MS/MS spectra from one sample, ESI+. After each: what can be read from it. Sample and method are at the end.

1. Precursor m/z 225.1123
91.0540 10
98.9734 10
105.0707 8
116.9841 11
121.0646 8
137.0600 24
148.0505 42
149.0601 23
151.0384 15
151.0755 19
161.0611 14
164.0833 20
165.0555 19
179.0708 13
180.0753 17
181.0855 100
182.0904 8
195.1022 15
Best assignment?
C12H17O4+; most likely C12H16O4 as [M+H]+. No structure assigned. Estimated probability 0.72. RT = 2.8 min.
Structure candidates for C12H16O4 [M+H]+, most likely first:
14% 3-(3,4,5-trimethoxyphenyl)propanal, COc1cc(CCC=O)cc(OC)c1OC
86% something else
Peak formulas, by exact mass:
m/z 195.1022 C11H15O3+ loss of CH2O
m/z 181.0855 C10H13O3+ loss of C2H4O
m/z 179.0708 C10H11O3+ loss of C2H6O
m/z 164.0833 C10H12O2+•
m/z 151.0755 C9H11O2+ loss of C3H6O2
m/z 151.0384 C8H7O3+ loss of C4H10O
m/z 149.0601 C9H9O2+ loss of C3H8O2
m/z 137.0600 C8H9O2+ loss of C4H8O2
m/z 121.0646 C8H9O+ loss of C4H8O3
m/z 105.0707 C8H9+ loss of C4H8O4
m/z 91.0540 C7H7+ loss of C5H10O4

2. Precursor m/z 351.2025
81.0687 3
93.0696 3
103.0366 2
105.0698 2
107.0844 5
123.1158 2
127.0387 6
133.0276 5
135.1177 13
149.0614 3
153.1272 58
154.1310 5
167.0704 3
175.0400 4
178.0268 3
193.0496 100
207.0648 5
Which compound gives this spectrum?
Fragments with one fitting formula: 153.1272 C10H17O+, 127.0387 C6H7O3+. Candidate ion formulas, none certain: C17H27N4O4+, score 0.18. RT = 2.2 min

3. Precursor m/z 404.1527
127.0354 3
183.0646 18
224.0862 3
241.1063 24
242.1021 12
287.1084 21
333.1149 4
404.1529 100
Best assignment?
C15H27NNaO10+; most likely C15H27NO10 as [M+Na]+. No structure assigned. A better scan would help confirm this. Estimated probability 0.85. RT = 0.7 min.
Structure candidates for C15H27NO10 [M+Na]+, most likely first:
15% CC(C)(COC1OC(CO)C(O)C(O)C1O)C(O)C(=O)NCCC(=O)O
85% something else
Peak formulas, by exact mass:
m/z 404.1529 precursor
m/z 333.1149 C12H22NaO9+ loss of C3H5NO
m/z 242.1021 C11H16NO5+ loss of C4H11NaO5
m/z 241.1063 C12H17O5+ loss of C3H10NNaO5
m/z 183.0646 C9H11O4+

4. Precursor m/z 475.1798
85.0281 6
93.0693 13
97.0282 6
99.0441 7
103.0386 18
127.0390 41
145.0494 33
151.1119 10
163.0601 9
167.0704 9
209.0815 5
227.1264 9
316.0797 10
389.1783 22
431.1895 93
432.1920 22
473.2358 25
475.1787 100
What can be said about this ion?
Mass differences fit CO2 to 431.1895, C3H2O3 to 389.1783. Fragments with one fitting formula: 167.0704 C9H11O3+, 163.0601 C6H11O5+, 151.1119 C10H15O+, 145.0494 C6H9O4+, 127.0390 C6H7O3+, 103.0386 C4H7O3+, 99.0441 C5H7O2+, 97.0282 C5H5O2+, 93.0693 C7H9+, 85.0281 C4H5O2+. RT = 3.2 min

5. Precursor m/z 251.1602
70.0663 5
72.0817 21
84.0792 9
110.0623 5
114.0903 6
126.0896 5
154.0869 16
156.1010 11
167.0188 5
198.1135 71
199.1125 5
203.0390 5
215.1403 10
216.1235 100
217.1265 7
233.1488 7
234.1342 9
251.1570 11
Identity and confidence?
C10H23N2O5+; most likely C10H22N2O5 as [M+H]+. No structure assigned. A better scan would help confirm this. Estimated probability 0.89. RT = 0.2 min.
Peak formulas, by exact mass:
m/z 251.1570 precursor
m/z 234.1342 C10H20NO5+ loss of NH3
m/z 233.1488 C10H21N2O4+ loss of H2O
m/z 216.1235 C10H18NO4+ loss of H2O + NH3
m/z 156.1010 C8H14NO2+ loss of C2H9NO3
m/z 154.0869 C8H12NO2+ loss of C2H11NO3
m/z 114.0903 C6H12NO+ loss of C4H11NO4
m/z 72.0817 C4H10N+ loss of C6H13NO5

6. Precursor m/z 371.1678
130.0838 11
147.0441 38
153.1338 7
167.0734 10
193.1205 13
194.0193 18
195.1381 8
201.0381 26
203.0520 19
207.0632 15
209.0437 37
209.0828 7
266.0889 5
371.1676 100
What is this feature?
C16H28NaO8+; most likely C16H28O8 as [M+Na]+. No structure assigned. Estimated probability 0.81. RT = 2.1 min.
Peak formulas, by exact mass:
m/z 371.1676 precursor
m/z 207.0632 C9H12NaO4+ loss of C7H16O4
m/z 203.0520 C6H12NaO6+ loss of C10H16O2
m/z 195.1381 C12H19O2+ loss of C4H9NaO6
m/z 193.1205 C10H18NaO2+ loss of C6H10O6
m/z 147.0441 C9H7O2+

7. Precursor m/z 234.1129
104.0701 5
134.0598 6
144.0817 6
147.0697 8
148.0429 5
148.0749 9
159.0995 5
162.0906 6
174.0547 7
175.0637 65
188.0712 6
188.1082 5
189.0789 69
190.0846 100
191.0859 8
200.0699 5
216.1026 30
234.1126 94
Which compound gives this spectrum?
Tentative composition C13H16NO3+. This spectrum alone may not be enough to confirm it. RT = 1.9 min

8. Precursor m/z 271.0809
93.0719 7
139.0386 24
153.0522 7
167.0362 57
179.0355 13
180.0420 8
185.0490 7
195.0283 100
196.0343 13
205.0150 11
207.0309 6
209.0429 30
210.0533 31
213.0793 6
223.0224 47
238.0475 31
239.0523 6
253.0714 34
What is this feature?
C12H15O7+; most likely C12H14O7 as [M+H]+. No structure assigned. RT = 2.9 min

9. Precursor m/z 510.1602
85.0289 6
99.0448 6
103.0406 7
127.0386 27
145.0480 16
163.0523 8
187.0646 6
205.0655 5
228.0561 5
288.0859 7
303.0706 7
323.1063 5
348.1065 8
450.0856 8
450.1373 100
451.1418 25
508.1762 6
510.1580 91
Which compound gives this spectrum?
Tentative composition C21H29NNaO12+. This ion alone may not settle the call. Estimated probability 0.61. RT = 1.4 min.
Peak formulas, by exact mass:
m/z 510.1580 precursor
m/z 450.1373 C19H25NNaO10+ loss of C2H4O2
m/z 303.0706 C12H15O9+
m/z 288.0859 C15H14NO5+
m/z 205.0655 C15H9O+
m/z 145.0480 C4H10NaO4+
m/z 127.0386 C6H7O3+
m/z 99.0448 C5H7O2+
m/z 85.0289 C4H5O2+

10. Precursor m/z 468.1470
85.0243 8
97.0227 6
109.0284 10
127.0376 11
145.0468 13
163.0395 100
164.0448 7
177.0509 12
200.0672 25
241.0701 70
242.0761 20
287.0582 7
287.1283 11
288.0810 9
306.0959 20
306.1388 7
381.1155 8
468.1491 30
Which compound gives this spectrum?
Tentative composition C19H27NNaO11+. This ion alone may not settle the call. Estimated probability 0.74. RT = 2.6 min.
Peak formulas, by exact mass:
m/z 468.1491 precursor
m/z 381.1155 C16H22NaO9+ loss of C3H5NO2
m/z 306.0959 C15H16NO6+ loss of C4H11NaO5
m/z 287.1283 C17H19O4+ loss of C2H8NNaO7
m/z 241.0701 C11H13O6+
m/z 200.0672 C10H11NNaO2+
m/z 163.0395 C9H7O3+
m/z 145.0468 C4H10NaO4+
m/z 109.0284 C6H5O2+

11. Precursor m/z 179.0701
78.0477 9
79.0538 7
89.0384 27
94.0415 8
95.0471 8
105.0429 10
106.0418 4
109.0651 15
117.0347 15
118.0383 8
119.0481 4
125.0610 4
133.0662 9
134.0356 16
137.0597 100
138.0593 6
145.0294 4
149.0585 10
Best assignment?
Tentative composition C10H11O3+. This spectrum alone may not be enough to confirm it. Estimated probability 0.84. RT = 2.9 min.
Peak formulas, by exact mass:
m/z 137.0597 C8H9O2+ loss of C2H2O
m/z 134.0356 C8H6O2+•
m/z 119.0481 C8H7O+ loss of C2H4O2
m/z 109.0651 C7H9O+ loss of C3H2O2
m/z 89.0384 C7H5+ loss of C3H6O3
m/z 79.0538 C6H7+ loss of C4H4O3

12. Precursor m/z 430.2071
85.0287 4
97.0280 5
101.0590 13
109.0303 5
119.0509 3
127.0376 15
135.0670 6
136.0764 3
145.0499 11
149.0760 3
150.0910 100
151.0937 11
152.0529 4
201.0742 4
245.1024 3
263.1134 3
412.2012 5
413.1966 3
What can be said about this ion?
Fragments with one fitting formula: 150.0910 C9H12NO+, 97.0280 C5H5O2+. RT = 0.7 min

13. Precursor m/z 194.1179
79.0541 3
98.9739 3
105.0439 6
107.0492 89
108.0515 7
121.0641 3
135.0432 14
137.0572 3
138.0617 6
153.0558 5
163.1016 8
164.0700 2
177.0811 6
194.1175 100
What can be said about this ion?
Tentative composition C11H16NO2+. This spectrum alone may not be enough to confirm it. Estimated probability 0.76. RT = 0.6 min.
Peak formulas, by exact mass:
m/z 194.1175 precursor
m/z 135.0432 C8H7O2+ loss of C3H9N
m/z 107.0492 C7H7O+ loss of C4H9NO

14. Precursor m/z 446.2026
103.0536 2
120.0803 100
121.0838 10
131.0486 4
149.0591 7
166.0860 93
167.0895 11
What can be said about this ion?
Candidate ion formulas, none certain: C20H32NO10+, score 0.85. If right, neutral C20H28O10, [M+NH4]+. If C20H32NO10+: assigned ions: 166.0860 C9H12NO2+, 149.0591 C9H9O2+, 131.0486 C9H7O+. RT = 0.5 min

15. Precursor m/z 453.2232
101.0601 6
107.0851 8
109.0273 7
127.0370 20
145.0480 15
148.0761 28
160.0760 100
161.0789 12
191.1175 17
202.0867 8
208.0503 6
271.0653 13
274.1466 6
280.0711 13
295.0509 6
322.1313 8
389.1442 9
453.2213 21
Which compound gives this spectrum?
Fragments with one fitting formula: 107.0851 C8H11+, 101.0601 C5H9O2+. RT = 3.0 min

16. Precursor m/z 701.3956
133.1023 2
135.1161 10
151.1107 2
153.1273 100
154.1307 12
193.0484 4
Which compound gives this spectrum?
Fragments with one fitting formula: 153.1273 C10H17O+, 135.1161 C10H15+. RT = 2.3 min

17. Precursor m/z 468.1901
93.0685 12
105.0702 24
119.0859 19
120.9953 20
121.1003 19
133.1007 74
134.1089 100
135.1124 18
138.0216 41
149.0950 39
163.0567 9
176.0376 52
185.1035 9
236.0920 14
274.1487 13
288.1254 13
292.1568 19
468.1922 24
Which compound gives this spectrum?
Mass differences fit C6H8O6 to 292.1568, C6H12O6 to 288.1254. Fragments with one fitting formula: 133.1007 C10H13+, 119.0859 C9H11+, 105.0702 C8H9+. RT = 1.3 min

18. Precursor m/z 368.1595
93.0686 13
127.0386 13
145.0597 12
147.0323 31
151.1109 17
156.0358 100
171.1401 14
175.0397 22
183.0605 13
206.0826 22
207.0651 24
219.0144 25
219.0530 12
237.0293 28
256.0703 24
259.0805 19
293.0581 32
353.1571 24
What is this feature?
Fragments with one fitting formula: 127.0386 C6H7O3+. RT = 1.5 min

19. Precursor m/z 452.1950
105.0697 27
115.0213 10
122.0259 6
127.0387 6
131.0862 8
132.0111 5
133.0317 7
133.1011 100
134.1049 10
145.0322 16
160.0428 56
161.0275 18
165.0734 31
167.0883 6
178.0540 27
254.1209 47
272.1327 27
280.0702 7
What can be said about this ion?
Tentative composition C19H34NO9S+. Estimated probability 0.69. RT = 2.7 min.
Peak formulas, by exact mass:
m/z 272.1327 C9H22NO8+ loss of C10H12OS
m/z 254.1209 C13H20NO2S+ loss of C6H14O7
m/z 178.0540 C6H12NO3S+
m/z 167.0883 C10H15S+
m/z 165.0734 C10H13S+
m/z 161.0275 C6H9O3S+
m/z 160.0428 C6H10NO2S+
m/z 145.0322 C6H9O2S+
m/z 133.1011 C10H13+
m/z 133.0317 C5H9O2S+
m/z 132.0111 C4H6NO2S+
m/z 131.0862 C10H11+
m/z 127.0387 C6H7O3+
m/z 115.0213 C5H7OS+
m/z 105.0697 C8H9+

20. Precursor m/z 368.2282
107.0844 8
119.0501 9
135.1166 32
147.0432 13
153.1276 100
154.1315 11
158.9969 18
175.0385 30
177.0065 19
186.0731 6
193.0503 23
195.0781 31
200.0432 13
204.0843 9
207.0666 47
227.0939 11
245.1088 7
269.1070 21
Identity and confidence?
Tentative composition C16H34NO8+. This ion alone may not settle the call. Estimated probability 0.53. RT = 2.3 min.
Peak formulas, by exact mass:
m/z 193.0503 C10H9O4+ loss of C6H25NO4
m/z 175.0385 C10H7O3+ loss of C6H27NO5
m/z 153.1276 C10H17O+
m/z 147.0432 C9H7O2+
m/z 135.1166 C10H15+

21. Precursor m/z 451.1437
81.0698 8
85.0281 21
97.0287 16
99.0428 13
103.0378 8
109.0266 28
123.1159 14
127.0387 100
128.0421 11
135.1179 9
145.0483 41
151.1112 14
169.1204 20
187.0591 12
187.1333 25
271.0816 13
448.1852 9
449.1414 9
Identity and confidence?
Tentative composition C18H27O13+. A better scan would help confirm this. Estimated probability 0.62. RT = 3.2 min.
Peak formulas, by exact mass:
m/z 271.0816 C12H15O7+ loss of C6H12O6
m/z 187.1333 C10H19O3+
m/z 187.0591 C8H11O5+
m/z 151.1112 C10H15O+
m/z 127.0387 C6H7O3+
m/z 123.1159 C9H15+
m/z 97.0287 C5H5O2+
m/z 85.0281 C4H5O2+
m/z 81.0698 C6H9+

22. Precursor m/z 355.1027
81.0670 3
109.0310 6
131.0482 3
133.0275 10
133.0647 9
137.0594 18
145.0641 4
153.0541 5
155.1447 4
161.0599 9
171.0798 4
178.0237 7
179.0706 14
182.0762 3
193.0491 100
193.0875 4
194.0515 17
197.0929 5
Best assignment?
Tentatively Scopolin, COc1cc2ccc(=O)oc2cc1OC1OC(CO)C(O)C(O)C1O or a related isomer (C16H18O9, [M+H]+). Class: Coumarins and derivatives. Estimated probability 0.59. RT = 3.1 min.
Structure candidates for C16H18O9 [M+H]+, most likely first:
59% Scopolin, COc1cc2ccc(=O)oc2cc1OC1OC(CO)C(O)C(O)C1O
5% Magnolioside, COc1cc2oc(=O)ccc2cc1OC1OC(CO)C(O)C(O)C1O
36% something else
Peak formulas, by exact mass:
m/z 193.0491 C10H9O4+ loss of C6H10O5
m/z 179.0706 C10H11O3+ loss of C6H8O6
m/z 161.0599 C10H9O2+ loss of C6H10O7
m/z 153.0541 C8H9O3+
m/z 137.0594 C8H9O2+
m/z 133.0647 C9H9O+
m/z 133.0275 C8H5O2+

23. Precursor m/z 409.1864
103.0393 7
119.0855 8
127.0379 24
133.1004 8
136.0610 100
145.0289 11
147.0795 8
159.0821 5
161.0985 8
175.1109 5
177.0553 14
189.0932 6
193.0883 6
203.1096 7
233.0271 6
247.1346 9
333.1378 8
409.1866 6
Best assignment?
Fragments with one fitting formula: 119.0855 C9H11+, 103.0393 C4H7O3+. RT = 1.7 min

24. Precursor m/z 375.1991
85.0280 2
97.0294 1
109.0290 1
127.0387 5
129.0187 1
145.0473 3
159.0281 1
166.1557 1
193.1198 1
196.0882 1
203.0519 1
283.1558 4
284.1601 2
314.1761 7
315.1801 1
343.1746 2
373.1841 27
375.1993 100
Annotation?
Fragments with one fitting formula: 127.0387 C6H7O3+, 85.0280 C4H5O2+. Candidate ion formulas, none certain: C16H32NaO8+, score 0.12. RT = 3.2 min

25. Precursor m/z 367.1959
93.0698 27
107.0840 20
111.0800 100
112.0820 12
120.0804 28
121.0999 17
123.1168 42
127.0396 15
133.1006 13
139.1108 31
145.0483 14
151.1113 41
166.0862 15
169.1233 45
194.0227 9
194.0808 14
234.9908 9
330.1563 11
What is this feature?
Fragments with one fitting formula: 151.1113 C10H15O+, 133.1006 C10H13+, 123.1168 C9H15+, 120.0804 C8H10N+, 111.0800 C7H11O+, 93.0698 C7H9+. RT = 0.6 min

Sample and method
Source given for the study: food metagenome
Acquired on: maXis
Preparation in this study: Standard ethanol extraction; C18 reversed-phase UHPLC; Bruker maXis Impact QTOF, positive polarity data-dependent LC-MS/MS.
Study design: Global FoodOmics survey of fruit and vegetable metabolomes from many different foods, extracted with ethanol and profiled by untargeted LC-MS/MS. Each food item is a separate sample, with blanks and a standard mix as controls.
Run details: method: dilution 1x; extract: ethanol
Dataset: GFOP - Food - Plate16 fruit/veg
